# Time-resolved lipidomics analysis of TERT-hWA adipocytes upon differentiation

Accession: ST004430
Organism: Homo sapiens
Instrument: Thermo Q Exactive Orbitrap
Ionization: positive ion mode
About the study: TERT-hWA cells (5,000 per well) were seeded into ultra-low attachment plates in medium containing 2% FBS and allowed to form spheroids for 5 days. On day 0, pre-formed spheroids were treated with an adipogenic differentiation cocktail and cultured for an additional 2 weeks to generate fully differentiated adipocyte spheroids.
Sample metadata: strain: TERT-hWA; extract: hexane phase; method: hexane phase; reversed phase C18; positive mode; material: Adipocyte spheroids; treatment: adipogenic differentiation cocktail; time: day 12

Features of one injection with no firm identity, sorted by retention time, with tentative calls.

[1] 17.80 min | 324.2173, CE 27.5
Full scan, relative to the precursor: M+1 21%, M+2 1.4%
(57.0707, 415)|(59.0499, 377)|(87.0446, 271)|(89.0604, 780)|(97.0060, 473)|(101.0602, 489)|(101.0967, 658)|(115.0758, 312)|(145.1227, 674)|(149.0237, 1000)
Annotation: Tentatively Dipentyl phthalate, CCCCCOC(=O)c1ccccc1C(=O)OCCCCC or a related isomer (C18H26O4, [M+NH4]+).
Peak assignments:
- 57.0707 C4H9+
- 59.0499 C3H7O+
- 87.0446 C4H7O2+
- 101.0602 C5H9O2+
- 101.0967 C6H13O+
- 115.0758 C6H11O2+
- 145.1227 C8H17O2+
- 149.0237 C8H5O3+

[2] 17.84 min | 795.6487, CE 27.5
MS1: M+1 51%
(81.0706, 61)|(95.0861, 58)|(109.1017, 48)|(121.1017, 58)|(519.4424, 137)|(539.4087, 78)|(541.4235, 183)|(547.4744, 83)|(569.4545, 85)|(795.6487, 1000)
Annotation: Ion C49H88NaO6+, likely [M+Na]+ of C49H88O6; structure open. Class: Glycerolipids.
Peak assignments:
- 81.0706 C6H9+
- 95.0861 C7H11+
- 109.1017 C8H13+
- 121.1017 C9H13+
- 539.4087 C33H56NaO4+
- 541.4235 C33H58NaO4+
- 569.4545 C35H62NaO4+
- 795.6487 precursor

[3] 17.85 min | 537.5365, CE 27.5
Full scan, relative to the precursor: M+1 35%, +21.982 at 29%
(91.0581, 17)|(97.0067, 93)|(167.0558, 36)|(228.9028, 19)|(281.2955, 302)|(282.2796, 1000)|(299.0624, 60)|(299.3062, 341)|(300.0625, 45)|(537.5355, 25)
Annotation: Likely N-[2-(hexadecanoylamino)ethyl]hexadecanamide, CCCCCCCCCCCCCCCC(=O)NCCNC(=O)CCCCCCCCCCCCCCC or a close isomer (C34H68N2O2, [M+H]+). Class: Fatty Acyls.
Peak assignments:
- 281.2955 C18H37N2+
- 282.2796 C18H36NO+
- 299.3062 C18H39N2O+
- 537.5355 precursor
Structure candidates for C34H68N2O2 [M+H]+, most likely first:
- N-[2-(hexadecanoylamino)ethyl]hexadecanamide, CCCCCCCCCCCCCCCC(=O)NCCNC(=O)CCCCCCCCCCCCCCC 0.73
- 2-hexyl-N-[2-(2-hexyldecanoylamino)ethyl]decanamide, CCCCCCCCC(CCCCCC)C(=O)NCCNC(=O)C(CCCCCC)CCCCCCCC 0.04
- not listed 0.23

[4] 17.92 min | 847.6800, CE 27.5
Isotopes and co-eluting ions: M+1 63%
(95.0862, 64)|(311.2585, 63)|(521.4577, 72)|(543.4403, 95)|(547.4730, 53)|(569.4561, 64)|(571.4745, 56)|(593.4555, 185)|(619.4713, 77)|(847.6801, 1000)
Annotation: Ion formula probably C53H92NaO6+.
Peak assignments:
- 95.0862 C7H11+
- 311.2585 C19H35O3+
- 543.4403 C33H60NaO4+
- 569.4561 C35H62NaO4+
- 593.4555 C37H62NaO4+
- 619.4713 C39H64NaO4+
- 847.6801 precursor

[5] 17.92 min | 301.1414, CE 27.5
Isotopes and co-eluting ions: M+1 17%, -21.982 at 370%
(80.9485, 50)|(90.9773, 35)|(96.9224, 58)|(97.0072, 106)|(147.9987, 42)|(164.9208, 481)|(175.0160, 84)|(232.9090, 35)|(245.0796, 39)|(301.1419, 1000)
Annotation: Ion formula C16H22NaO4+; adduct and structure open. This ion alone may not settle the call.

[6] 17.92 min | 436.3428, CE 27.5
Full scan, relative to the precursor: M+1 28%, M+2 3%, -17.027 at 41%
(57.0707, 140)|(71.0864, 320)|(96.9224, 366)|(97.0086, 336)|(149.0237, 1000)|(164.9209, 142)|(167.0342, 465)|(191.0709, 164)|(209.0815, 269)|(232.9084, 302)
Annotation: Ion C26H46NO4+, likely [M+NH4]+ of C26H42O4; structure open. Class: Benzene and substituted derivatives.
Peak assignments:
- 57.0707 C4H9+
- 71.0864 C5H11+
- 149.0237 C8H5O3+
- 167.0342 C8H7O4+
- 191.0709 C11H11O3+
- 209.0815 C11H13O4+
Structure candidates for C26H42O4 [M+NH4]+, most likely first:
- Diisononyl phthalate, CC(C)CCCCCCOC(=O)c1ccccc1C(=O)OCCCCCCC(C)C 0.26
- 3-O-pentadecyl 1-O-propyl benzene-1,3-dicarboxylate, CCCCCCCCCCCCCCCOC(=O)c1cccc(C(=O)OCCC)c1 0.06
- Dinonyl phthalate, CCCCCCCCCOC(=O)c1ccccc1C(=O)OCCCCCCCCC 0.04
- bis(2-ethylheptyl) benzene-1,2-dicarboxylate, CCCCCC(CC)COC(=O)c1ccccc1C(=O)OCC(CC)CCCCC 0.04
- not listed 0.60

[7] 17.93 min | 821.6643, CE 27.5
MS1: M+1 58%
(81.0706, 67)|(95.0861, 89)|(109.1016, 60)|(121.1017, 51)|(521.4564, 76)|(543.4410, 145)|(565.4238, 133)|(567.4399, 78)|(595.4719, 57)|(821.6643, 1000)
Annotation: Ion formula probably C51H90NaO6+.
Peak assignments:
- 81.0706 C6H9+
- 95.0861 C7H11+
- 109.1016 C8H13+
- 121.1017 C9H13+
- 521.4564 C31H62NaO4+
- 565.4238 C35H58NaO4+
- 567.4399 C35H60NaO4+
- 595.4719 C37H64NaO4+
- 821.6643 precursor

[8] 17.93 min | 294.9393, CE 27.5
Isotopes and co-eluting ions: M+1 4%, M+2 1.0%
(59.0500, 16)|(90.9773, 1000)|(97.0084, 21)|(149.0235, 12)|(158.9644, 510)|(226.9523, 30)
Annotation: Likely inorganic or metal-containing ion.

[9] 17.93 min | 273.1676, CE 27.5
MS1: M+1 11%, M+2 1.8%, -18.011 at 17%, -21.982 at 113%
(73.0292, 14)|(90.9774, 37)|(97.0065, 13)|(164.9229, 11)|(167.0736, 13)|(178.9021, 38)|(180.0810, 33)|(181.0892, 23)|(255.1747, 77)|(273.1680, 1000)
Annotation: Ion formula C12H26NaO5+; adduct and structure open. This ion alone may not settle the call.

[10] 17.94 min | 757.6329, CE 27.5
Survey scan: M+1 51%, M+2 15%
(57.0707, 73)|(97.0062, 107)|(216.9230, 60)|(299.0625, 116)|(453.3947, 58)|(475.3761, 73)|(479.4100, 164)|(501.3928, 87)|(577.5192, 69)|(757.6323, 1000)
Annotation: Ion formula probably C46H86NaO6+.
Peak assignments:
- 57.0707 C4H9+
- 475.3761 C28H52NaO4+
- 501.3928 C30H54NaO4+
- 757.6323 precursor

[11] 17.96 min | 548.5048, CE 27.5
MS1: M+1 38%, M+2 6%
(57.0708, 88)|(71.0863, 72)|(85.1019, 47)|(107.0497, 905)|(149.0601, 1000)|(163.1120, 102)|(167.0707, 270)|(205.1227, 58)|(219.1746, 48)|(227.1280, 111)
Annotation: Likely Irganox 1076, CCCCCCCCCCCCCCCCCCOC(=O)CCc1cc(C(C)(C)C)c(O)c(C(C)(C)C)c1 or a close isomer (C35H62O3, [M+NH4]+). Class: Fatty Acyls.
Peak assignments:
- 57.0708 C4H9+
- 71.0863 C5H11+
- 85.1019 C6H13+
- 107.0497 C7H7O+
- 149.0601 C9H9O2+
- 163.1120 C11H15O+
- 167.0707 C9H11O3+
- 205.1227 C13H17O2+
- 219.1746 C15H23O+
Structure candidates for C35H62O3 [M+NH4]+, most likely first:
- Irganox 1076, CCCCCCCCCCCCCCCCCCOC(=O)CCc1cc(C(C)(C)C)c(O)c(C(C)(C)C)c1 0.83
- not listed 0.17

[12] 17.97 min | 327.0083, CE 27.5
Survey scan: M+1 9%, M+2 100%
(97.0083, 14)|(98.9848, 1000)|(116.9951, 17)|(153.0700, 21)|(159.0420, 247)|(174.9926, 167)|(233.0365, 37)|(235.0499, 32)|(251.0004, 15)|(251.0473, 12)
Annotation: Ion formula probably C9H19Cl3O4P+.

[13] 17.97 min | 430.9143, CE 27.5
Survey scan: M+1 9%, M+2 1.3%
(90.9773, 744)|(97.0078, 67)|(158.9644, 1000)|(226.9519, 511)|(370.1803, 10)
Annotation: Probably not a sample metabolite as such: salt cluster ion, C6H6O12Na7+.

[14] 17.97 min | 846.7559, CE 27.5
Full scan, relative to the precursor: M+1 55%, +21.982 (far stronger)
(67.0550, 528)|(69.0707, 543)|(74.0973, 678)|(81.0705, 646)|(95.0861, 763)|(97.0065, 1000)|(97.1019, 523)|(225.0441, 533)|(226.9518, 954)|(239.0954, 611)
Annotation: Ion formula probably C53H100NO6+.

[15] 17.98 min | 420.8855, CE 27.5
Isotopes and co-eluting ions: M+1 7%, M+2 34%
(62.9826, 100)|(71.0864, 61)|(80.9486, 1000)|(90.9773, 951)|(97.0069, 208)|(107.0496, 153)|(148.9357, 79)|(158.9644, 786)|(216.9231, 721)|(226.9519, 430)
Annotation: Likely inorganic or metal-containing ion.
